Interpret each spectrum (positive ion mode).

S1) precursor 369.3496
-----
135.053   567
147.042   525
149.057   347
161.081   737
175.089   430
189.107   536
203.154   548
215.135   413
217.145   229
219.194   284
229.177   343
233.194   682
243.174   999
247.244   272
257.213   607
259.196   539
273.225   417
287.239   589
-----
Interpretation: Composition C27H45+; not identified further. This scan alone may not settle the call. Much of the strong signal is not assigned to this ion. tR 28.0 min.

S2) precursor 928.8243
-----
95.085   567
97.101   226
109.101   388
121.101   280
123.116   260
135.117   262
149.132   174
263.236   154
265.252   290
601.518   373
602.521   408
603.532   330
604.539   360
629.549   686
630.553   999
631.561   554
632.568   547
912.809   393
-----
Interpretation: Small ions: 149.132 C11H17+, 135.117 C10H15+, 123.116 C9H15+, 121.101 C9H13+, 109.101 C8H13+, 97.101 C7H13+, 95.085 C7H11+. tR 28.0 min.

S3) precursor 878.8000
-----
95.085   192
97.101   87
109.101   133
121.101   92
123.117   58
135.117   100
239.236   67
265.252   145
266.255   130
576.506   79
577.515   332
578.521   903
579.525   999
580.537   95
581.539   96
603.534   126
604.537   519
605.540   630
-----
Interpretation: Small ions: 135.117 C10H15+, 123.117 C9H15+, 121.101 C9H13+, 109.101 C8H13+, 97.101 C7H13+, 95.085 C7H11+. tR 28.1 min.

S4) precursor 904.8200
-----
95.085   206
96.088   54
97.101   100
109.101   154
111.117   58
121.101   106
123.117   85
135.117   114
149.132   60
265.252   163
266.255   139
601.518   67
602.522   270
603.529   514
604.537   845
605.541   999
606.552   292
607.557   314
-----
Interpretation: Composition C57H108NO6+; not identified further. The selected precursor is its M+2 isotope peak. tR 28.1 min.

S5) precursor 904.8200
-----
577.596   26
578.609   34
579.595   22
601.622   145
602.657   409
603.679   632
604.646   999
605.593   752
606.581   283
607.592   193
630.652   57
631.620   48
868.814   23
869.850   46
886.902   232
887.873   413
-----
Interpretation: Ion formula probably C57H108NO6+. The selected precursor is its M+2 isotope peak. tR 28.1 min.

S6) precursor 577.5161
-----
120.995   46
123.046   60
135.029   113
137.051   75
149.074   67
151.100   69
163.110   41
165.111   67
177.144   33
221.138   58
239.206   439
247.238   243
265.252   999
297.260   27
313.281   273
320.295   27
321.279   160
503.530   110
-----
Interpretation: Ion formula probably C37H69O4+. tR 28.1 min.

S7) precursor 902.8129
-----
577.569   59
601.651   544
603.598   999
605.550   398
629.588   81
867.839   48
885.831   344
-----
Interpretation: Composition C57H108NO6+; not identified further. This scan alone may not settle the call. tR 28.1 min.

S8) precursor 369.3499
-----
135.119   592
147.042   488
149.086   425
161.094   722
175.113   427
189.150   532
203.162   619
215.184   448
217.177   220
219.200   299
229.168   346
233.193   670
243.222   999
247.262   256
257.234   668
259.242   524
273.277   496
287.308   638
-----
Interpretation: Composition C27H45+; not identified further. This scan alone may not settle the call. Much of the strong signal is not assigned to this ion. tR 28.2 min.

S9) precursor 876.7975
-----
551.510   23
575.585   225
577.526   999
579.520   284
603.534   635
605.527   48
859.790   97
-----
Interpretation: Composition C55H106NO6+; not identified further. tR 28.2 min.

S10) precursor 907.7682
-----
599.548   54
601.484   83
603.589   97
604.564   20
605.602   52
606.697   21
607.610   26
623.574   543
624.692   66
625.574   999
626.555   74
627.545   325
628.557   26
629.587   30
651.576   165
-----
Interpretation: Ion C57H104NaO6+, likely [M+Na]+ of C57H104O6; structure open. Class: Glycerolipids. This scan alone may not settle the call. Confidence 0.91. tR 28.2 min.
Assigned peaks: 605.602 C44H77+ | 625.574 C39H77O5+

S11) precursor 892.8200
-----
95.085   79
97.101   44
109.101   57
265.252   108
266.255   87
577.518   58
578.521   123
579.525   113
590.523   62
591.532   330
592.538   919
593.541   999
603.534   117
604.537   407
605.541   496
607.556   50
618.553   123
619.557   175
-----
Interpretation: Ion formula probably C56H108NO6+. The selected precursor is its M+2 isotope peak. tR 28.2 min.

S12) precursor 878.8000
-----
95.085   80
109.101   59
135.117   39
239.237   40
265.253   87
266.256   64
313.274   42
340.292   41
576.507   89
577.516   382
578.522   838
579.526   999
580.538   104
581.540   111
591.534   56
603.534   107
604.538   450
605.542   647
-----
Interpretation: Small ions: 109.101 C8H13+, 95.085 C7H11+. tR 28.2 min.

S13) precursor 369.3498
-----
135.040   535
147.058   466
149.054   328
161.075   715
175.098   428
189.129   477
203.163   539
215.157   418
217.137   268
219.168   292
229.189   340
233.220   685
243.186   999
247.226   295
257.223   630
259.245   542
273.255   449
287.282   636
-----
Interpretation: Ion formula probably C27H45+. This scan alone may not settle the call. Much of the strong signal is not assigned to this ion. tR 28.3 min.

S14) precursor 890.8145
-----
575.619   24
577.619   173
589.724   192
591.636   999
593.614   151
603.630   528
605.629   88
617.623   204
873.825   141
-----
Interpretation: Composition C56H108NO6+; not identified further. This scan alone may not settle the call. tR 28.3 min.

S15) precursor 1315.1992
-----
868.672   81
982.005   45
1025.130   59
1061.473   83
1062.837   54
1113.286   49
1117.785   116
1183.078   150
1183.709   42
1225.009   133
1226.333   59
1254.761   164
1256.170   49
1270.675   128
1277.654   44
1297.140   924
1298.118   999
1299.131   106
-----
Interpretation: Ion formula probably C90H156NO4+. Another ion of the same compound would help confirm this. tR 28.4 min.

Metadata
Mass spectrometer: LTQ Velos ETD
Run type: pooled QC
Method: LC-MS/MS lipidomics positive mode
Data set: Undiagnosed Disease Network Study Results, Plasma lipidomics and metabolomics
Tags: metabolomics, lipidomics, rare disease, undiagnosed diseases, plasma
